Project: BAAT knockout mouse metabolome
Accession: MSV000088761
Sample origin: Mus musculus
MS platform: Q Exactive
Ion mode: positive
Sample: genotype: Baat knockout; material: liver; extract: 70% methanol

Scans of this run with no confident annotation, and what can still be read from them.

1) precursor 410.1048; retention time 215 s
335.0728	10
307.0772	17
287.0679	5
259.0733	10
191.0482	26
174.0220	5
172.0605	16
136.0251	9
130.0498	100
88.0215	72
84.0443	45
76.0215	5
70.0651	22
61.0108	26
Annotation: Likely formula C14H23N3O7S2 ([M+H]+, ion C14H24N3O7S2+). Estimated probability 0.82.
Assigned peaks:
335.0728 = C12H19N2O5S2+ loss of C2H5NO2
307.0772 = C11H19N2O4S2+
259.0733 = C10H15N2O4S+
174.0220 = C6H8NO3S+
172.0605 = C7H10NO4+
136.0251 = C4H10NS2+
130.0498 = C5H8NO3+
88.0215 = C3H6NS+
84.0443 = C4H6NO+
76.0215 = C2H6NS+
70.0651 = C4H8N+
61.0108 = C2H5S+
Candidates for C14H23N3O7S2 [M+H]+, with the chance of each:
CSCSCC(NC(=O)CCC(NC(C)=O)C(=O)O)C(=O)NCC(=O)O (in silico) (13%)
CSCSCC(NC(=O)C(CCC(=O)O)NC(C)=O)C(=O)NCC(=O)O (8%)
CSSCCC(NC(=O)CCC(NC(C)=O)C(=O)O)C(=O)NCC(=O)O (in silico) (3%)
not listed (76%)

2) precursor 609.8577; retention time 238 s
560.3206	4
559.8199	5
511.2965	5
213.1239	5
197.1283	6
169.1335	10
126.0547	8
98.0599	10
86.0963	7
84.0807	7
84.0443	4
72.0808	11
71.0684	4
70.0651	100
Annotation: Low-mass fragments fit 169.1335 C9H17N2O+, 126.0547 C6H8NO2+, 98.0599 C5H8NO+, 86.0963 C5H12N+, 84.0807 C5H10N+, 72.0808 C4H10N+, 70.0651 C4H8N+. Commonly read as 70.0651 (proline immonium), though other structures fit.

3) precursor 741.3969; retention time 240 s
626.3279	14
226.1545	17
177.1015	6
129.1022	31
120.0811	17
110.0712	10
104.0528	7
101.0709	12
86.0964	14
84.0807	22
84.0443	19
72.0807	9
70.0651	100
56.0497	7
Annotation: Low-mass fragments fit 110.0712 C5H8N3+, 101.0709 C4H9N2O+, 86.0964 C5H12N+, 84.0807 C5H10N+, 84.0443 C4H6NO+, 72.0807 C4H10N+, 70.0651 C4H8N+, 56.0497 C3H6N+. Commonly read as 84.0807 (lysine or pipecolate immonium), 84.0443 (glutamate or glutamine fragment), 70.0651 (proline immonium), though other structures fit.

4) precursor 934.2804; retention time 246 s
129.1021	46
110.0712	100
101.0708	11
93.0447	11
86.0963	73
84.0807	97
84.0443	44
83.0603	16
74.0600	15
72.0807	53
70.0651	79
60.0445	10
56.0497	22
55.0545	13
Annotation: Low-mass fragments fit 110.0712 C5H8N3+, 101.0708 C4H9N2O+, 93.0447 C5H5N2+, 86.0963 C5H12N+, 84.0807 C5H10N+, 84.0443 C4H6NO+, 83.0603 C4H7N2+, 74.0600 C3H8NO+, 72.0807 C4H10N+, 70.0651 C4H8N+, 60.0445 C2H6NO+, 56.0497 C3H6N+, 55.0545 C4H7+. Commonly read as 110.0712 (histidine immonium), 86.0963 (leucine or isoleucine immonium), 84.0807 (lysine or pipecolate immonium), though other structures fit.

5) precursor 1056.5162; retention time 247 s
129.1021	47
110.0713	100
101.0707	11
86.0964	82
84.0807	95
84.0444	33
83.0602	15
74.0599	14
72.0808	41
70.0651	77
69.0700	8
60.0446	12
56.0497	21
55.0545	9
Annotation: Low-mass fragments fit 110.0713 C5H8N3+, 101.0707 C4H9N2O+, 86.0964 C5H12N+, 84.0807 C5H10N+, 84.0444 C4H6NO+, 83.0602 C4H7N2+, 74.0599 C3H8NO+, 72.0808 C4H10N+, 70.0651 C4H8N+, 69.0700 C5H9+, 60.0446 C2H6NO+, 56.0497 C3H6N+, 55.0545 C4H7+. Commonly read as 110.0713 (histidine immonium), 86.0964 (leucine or isoleucine immonium), 84.0807 (lysine or pipecolate immonium), though other structures fit.

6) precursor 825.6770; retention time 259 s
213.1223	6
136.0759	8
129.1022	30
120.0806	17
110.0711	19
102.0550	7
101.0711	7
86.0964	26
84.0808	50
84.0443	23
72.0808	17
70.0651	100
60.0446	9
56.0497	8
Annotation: Low-mass fragments fit 110.0711 C5H8N3+, 102.0550 C4H8NO2+, 101.0711 C4H9N2O+, 86.0964 C5H12N+, 84.0808 C5H10N+, 84.0443 C4H6NO+, 72.0808 C4H10N+, 70.0651 C4H8N+, 60.0446 C2H6NO+, 56.0497 C3H6N+. Commonly read as 110.0711 (histidine immonium), 86.0964 (leucine or isoleucine immonium), 84.0808 (lysine or pipecolate immonium), though other structures fit.

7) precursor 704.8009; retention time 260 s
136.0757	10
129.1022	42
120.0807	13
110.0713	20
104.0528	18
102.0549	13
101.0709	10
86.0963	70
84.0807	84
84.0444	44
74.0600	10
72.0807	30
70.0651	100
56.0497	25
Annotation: Low-mass fragments fit 110.0713 C5H8N3+, 102.0549 C4H8NO2+, 101.0709 C4H9N2O+, 86.0963 C5H12N+, 84.0807 C5H10N+, 84.0444 C4H6NO+, 74.0600 C3H8NO+, 72.0807 C4H10N+, 70.0651 C4H8N+, 56.0497 C3H6N+. Commonly read as 110.0713 (histidine immonium), 86.0963 (leucine or isoleucine immonium), 84.0807 (lysine or pipecolate immonium), though other structures fit. Ranked ion formulas (unconfirmed): C49H102N+, score 0.32.

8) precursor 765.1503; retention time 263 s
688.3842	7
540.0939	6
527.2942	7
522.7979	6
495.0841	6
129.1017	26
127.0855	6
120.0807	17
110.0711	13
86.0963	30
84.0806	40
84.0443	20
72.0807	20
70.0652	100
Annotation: Low-mass fragments fit 110.0711 C5H8N3+, 86.0963 C5H12N+, 84.0806 C5H10N+, 84.0443 C4H6NO+, 72.0807 C4H10N+, 70.0652 C4H8N+. Commonly read as 86.0963 (leucine or isoleucine immonium), 84.0806 (lysine or pipecolate immonium), 84.0443 (glutamate or glutamine fragment), though other structures fit.
